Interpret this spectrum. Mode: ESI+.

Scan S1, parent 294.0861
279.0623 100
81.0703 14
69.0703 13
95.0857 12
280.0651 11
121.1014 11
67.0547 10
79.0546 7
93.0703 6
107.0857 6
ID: Fragments with one fitting formula: 107.0857 C8H11+, 93.0703 C7H9+, 81.0703 C6H9+, 79.0546 C6H7+, 69.0703 C5H9+, 67.0547 C5H7+. No confident formula. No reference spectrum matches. Elutes at 197 s.

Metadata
Organism: Euphorbiaceae
Instrument: Q-Exactive Plus
Preparation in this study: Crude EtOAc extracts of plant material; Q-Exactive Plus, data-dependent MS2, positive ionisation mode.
Method: Q-Exactive Plus, ddMS2, positive mode
Extract: ethyl acetate
Setting: New Caledonia
Material: plant crude extract
Title: New Caledonian Euphorbiaceae part1
Keywords: euphorbiaceae, new-caledonia
